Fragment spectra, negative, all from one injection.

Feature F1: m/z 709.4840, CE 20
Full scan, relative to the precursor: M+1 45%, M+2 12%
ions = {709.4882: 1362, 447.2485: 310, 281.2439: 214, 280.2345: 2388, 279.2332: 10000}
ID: Tentatively CCCCCC=CCC=CCCCCCCCC(=O)OCC(COP(=O)(O)OC)OC(=O)CCCCCCCC=CCC=CCCCCC or a related isomer (C40H71O8P, [M-H]-). This scan alone may not settle the call. Estimated probability 0.64. Elutes at 3.9 min.

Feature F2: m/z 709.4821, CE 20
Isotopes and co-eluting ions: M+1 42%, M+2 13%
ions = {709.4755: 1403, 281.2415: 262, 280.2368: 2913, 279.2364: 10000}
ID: Best ion formula, uncertain: C40H70O8P-. This scan alone may not settle the call. Some main peaks are unassigned, so the spectrum may be mixed. Elutes at 3.9 min.

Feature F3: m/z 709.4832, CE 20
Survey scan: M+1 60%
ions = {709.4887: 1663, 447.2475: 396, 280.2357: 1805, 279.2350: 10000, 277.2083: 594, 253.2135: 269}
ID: Ion formula C40H70O8P-; adduct and structure open. This scan alone may not settle the call. Elutes at 3.9 min.

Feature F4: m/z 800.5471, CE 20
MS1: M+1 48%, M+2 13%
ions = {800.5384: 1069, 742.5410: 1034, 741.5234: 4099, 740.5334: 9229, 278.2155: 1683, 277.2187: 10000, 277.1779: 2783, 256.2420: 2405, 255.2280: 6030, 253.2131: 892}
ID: Main product ions: 742.5410 C41H77NO8P-, 277.2187 C18H29O2-. C43H79NO10P-; most likely C42H78NO8P as [M+HCOO]-. No structure assigned. Elutes at 4.0 min.

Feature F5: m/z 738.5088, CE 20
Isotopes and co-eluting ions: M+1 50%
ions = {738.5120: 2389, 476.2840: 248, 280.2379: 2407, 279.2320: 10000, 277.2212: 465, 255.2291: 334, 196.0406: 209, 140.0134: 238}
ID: C41H73NO8P-; most likely C41H74NO8P as [M-H]-. No structure assigned. This scan alone may not settle the call. Estimated probability 0.92. Elutes at 4.0 min.

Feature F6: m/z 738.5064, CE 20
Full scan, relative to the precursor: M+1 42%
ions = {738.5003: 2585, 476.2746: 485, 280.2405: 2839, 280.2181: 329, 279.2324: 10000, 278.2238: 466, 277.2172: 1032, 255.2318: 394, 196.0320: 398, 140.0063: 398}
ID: C41H73NO8P-; most likely C41H74NO8P as [M-H]-. No structure assigned. This scan alone may not settle the call. Estimated probability 0.92. Elutes at 4.1 min.

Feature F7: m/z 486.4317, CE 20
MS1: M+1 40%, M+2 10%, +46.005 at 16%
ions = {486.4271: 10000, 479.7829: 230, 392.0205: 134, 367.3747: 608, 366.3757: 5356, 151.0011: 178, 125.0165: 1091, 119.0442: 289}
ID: Formula candidates: C32H56NO2- (39% of fragment height). Top candidate: [M-H]- of C32H57NO2. Elutes at 4.1 min.

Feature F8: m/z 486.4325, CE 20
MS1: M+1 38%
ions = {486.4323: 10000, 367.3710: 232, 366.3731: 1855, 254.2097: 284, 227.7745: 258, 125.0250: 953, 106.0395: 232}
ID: Tentatively N-Tetracosanoyltyramine, CCCCCCCCCCCCCCCCCCCCCCCC(=O)NCCc1ccc(O)cc1 or a related isomer (C32H57NO2, [M-H]-). Elutes at 4.1 min.

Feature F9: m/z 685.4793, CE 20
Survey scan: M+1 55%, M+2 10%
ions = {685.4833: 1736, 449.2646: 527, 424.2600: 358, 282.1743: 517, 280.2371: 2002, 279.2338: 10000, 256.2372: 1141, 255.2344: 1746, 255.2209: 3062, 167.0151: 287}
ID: Peaks explained: 449.2646 C22H42O7P-, 279.2338 C18H31O2-, 255.2344 C16H31O2-. Tentatively CCCCCCCC=CCCCCCCCC(=O)OCC(COP(=O)(O)OC)OC(=O)CCCCCCCC=CCCCCCCC or a related isomer (C38H71O8P, [M-H]-). Estimated probability 0.53. Elutes at 4.1 min.
Structure candidates for C38H71O8P [M-H]-, most likely first: CCCCCC=CCC=CCCCCCCCC(=O)OCC(COP(=O)(O)OC)OC(=O)CCCCCCCCCCCCCCC (in silico): 13%; CCCCCCC=CCCCCCCCC(=O)OCC(COP(=O)(O)OC)OC(=O)CCCCCCCC=CCCCCCCCC: 11%; CCCCCCCC=CCCCCCCCC(=O)OCC(COP(=O)(O)OC)OC(=O)CCCCCCCC=CCCCCCCC: 4%; not listed: 72%

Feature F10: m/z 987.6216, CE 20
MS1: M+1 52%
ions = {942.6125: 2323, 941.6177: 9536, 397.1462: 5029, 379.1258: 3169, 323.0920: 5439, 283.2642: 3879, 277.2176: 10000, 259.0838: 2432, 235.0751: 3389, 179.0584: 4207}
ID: Fragments: 283.2642 C18H35O2-, 277.2176 C18H29O2-. Best ion formula, uncertain: C52H92O15P-. Estimated probability 0.74. Elutes at 4.2 min.

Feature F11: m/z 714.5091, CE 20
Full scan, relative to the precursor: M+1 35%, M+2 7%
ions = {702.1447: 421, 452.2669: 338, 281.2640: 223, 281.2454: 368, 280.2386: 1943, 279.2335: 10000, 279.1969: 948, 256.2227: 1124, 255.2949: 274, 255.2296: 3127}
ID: C39H73NO8P-; most likely C39H74NO8P as [M-H]-. No structure assigned. This scan alone may not settle the call. Estimated probability 0.92. Elutes at 4.3 min.

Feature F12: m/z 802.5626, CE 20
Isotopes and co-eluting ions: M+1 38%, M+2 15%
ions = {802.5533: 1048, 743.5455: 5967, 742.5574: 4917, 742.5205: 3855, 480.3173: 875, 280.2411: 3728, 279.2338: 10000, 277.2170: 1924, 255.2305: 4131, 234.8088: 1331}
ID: Fragments: 279.2338 C18H31O2-, 277.2170 C18H29O2-. Likely the lipid PC 34:2 (C42H80NO8P, [M+HCOO]-). Estimated probability 0.84. Elutes at 4.3 min.

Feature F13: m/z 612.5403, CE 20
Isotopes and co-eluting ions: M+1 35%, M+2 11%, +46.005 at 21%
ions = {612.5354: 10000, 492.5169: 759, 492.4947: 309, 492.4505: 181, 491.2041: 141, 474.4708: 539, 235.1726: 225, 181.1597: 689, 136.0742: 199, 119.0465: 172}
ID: Formula candidates: C40H70NO3- (46% of fragment height). Elutes at 4.4 min.

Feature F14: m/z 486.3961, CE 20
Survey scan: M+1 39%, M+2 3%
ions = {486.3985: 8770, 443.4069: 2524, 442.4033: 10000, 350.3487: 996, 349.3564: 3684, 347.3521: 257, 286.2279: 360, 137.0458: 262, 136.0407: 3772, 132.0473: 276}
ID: Tentatively 2-(tetracosanoylamino)benzoic acid, CCCCCCCCCCCCCCCCCCCCCCCC(=O)Nc1ccccc1C(=O)O or a related isomer (C31H53NO3, [M-H]-). This scan alone may not settle the call. Estimated probability 0.59. Elutes at 4.4 min.
Structure candidates for C31H53NO3 [M-H]-, most likely first: 2-(tetracosanoylamino)benzoic acid, CCCCCCCCCCCCCCCCCCCCCCCC(=O)Nc1ccccc1C(=O)O: 59%; 4-(tetracosanoylamino)benzoic acid, CCCCCCCCCCCCCCCCCCCCCCCC(=O)Nc1ccc(C(=O)O)cc1: 4%; not listed: 37%

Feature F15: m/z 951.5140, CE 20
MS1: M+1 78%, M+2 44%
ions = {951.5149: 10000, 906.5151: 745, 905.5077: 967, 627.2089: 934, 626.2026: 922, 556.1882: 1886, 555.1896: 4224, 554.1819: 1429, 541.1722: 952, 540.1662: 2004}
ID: Precursor loses CH2O2 to 905.5077. Elutes at 4.4 min.

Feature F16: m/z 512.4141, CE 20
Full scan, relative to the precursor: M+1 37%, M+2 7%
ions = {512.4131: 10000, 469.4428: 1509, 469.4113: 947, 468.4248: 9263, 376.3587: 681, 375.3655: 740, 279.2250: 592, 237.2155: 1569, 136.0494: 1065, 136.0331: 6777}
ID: Ion formula C33H54NO3-; adduct and structure open. This scan alone may not settle the call. Elutes at 4.5 min.

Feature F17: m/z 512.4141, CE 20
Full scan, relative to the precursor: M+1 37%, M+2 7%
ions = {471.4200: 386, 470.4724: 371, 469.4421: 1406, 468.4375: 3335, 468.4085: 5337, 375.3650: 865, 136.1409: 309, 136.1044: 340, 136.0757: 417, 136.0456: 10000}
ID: Best ion formula, uncertain: C33H54NO3-. This scan alone may not settle the call. Some main peaks are unassigned, so the spectrum may be mixed. Elutes at 4.5 min.

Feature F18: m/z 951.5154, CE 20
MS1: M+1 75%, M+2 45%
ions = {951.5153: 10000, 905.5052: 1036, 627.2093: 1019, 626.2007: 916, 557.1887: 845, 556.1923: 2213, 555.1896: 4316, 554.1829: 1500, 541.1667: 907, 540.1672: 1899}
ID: Precursor loses CH2O2 to 905.5052. Elutes at 4.5 min.

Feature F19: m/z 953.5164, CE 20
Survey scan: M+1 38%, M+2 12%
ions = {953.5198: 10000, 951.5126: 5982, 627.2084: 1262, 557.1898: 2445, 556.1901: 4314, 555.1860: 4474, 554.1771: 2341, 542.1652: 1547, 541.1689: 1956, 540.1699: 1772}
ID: No confident match or formula. Elutes at 4.5 min.

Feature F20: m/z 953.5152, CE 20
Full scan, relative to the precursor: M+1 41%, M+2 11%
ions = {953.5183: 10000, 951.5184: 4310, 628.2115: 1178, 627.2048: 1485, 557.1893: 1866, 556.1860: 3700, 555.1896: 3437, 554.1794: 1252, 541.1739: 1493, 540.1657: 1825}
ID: Unknown. Elutes at 4.5 min.

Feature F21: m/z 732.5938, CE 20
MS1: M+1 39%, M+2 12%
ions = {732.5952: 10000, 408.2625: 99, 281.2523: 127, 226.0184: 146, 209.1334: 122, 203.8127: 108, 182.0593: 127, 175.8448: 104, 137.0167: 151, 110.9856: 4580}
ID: Formula candidates: C41H83NO7P- (71% of fragment height). Elutes at 4.6 min.

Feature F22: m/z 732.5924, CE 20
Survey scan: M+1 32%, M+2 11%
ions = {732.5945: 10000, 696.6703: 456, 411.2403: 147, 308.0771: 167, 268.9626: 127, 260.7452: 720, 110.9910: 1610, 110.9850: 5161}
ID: Best ion formula, uncertain: C41H83NO7P-. Estimated probability 0.50. Elutes at 4.6 min.

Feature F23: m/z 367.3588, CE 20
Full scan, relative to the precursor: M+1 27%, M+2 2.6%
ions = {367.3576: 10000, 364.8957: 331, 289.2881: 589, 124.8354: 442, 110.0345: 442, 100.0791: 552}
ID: Ion formula C24H47O2-; adduct and structure open. Elutes at 4.7 min.

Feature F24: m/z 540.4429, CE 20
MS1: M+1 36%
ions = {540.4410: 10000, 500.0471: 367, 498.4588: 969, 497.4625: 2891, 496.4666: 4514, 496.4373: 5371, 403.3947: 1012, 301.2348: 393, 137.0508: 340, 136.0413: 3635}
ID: Ion formula C35H58NO3-; adduct and structure open. This scan alone may not settle the call. Elutes at 4.9 min.

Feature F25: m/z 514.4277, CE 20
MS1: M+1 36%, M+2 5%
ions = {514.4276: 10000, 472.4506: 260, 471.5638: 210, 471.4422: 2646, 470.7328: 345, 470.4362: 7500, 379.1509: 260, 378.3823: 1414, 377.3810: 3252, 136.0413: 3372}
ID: Formula candidates: C33H56NO3- (47% of fragment height). Top candidate: [M-H]- of C33H57NO3. If C33H56NO3-: main product ions: 470.4362 C32H56NO-, 136.0413 C7H6NO2-. Precursor loses CO2 to 470.4362. Elutes at 4.9 min.

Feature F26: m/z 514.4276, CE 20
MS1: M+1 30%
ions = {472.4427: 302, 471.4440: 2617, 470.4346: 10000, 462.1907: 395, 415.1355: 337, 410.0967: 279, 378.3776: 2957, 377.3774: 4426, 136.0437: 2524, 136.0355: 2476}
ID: Formula candidates: C33H56NO3- (35% of fragment height). Elutes at 4.9 min.

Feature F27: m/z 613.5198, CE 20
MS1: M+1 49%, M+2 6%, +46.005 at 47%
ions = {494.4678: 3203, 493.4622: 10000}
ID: C40H69O4-; most likely C40H70O4 as [M-H]-. No structure assigned. This scan alone may not settle the call. Estimated probability 0.91. Elutes at 5.0 min.

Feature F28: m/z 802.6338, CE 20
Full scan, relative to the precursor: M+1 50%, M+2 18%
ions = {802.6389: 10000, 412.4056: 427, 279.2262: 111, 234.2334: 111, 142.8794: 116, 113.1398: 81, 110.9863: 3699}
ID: Best ion formula, uncertain: C45H89NO8P-. Estimated probability 0.59. Elutes at 5.1 min.

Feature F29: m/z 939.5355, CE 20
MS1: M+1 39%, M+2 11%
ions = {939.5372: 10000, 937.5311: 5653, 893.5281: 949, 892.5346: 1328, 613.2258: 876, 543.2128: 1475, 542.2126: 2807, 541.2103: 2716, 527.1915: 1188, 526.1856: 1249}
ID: Precursor loses CH2O2 to 893.5281. Elutes at 5.2 min.

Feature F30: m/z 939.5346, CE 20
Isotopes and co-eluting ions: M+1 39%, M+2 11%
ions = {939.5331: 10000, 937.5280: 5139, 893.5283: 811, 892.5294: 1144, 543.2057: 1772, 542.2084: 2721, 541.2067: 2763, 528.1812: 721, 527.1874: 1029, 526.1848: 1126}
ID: Precursor loses CH2O2 to 893.5283. Elutes at 5.3 min.

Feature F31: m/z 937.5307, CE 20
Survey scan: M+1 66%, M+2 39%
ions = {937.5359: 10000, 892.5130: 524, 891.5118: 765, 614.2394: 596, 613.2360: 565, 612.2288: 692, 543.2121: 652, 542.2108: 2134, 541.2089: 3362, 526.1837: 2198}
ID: Precursor loses CH3NO to 892.5130. Elutes at 5.3 min.

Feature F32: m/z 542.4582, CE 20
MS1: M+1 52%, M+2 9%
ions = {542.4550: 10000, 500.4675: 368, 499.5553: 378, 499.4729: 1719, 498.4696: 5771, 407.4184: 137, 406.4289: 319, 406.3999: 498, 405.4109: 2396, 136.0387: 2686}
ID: Best ion formula, uncertain: C35H60NO3-. This scan alone may not settle the call. Estimated probability 0.74. Elutes at 5.3 min.

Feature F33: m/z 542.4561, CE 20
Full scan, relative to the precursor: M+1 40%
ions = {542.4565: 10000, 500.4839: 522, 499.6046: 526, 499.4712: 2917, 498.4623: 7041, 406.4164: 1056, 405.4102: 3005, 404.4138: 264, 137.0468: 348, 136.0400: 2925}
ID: Best ion formula, uncertain: C35H60NO3-. This scan alone may not settle the call. Elutes at 5.4 min.

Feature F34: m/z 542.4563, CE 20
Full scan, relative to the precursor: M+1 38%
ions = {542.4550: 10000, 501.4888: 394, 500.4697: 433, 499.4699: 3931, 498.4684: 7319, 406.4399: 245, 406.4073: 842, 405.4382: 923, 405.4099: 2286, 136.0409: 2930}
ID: Peaks explained: 498.4684 C34H60NO-, 406.4073 C27H52NO-, 405.4099 C28H53O-, 136.0409 C7H6NO2-. Best ion formula, uncertain: C35H60NO3-. Class: Benzene and substituted derivatives. Estimated probability 0.75. Elutes at 5.4 min.

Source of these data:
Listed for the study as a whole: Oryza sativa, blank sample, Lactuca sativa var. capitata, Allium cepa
Instrument: Waters Xevo G2 Q-Tof
Sample: tissue: leaf, stem; organism: Allium fistulosum
Title: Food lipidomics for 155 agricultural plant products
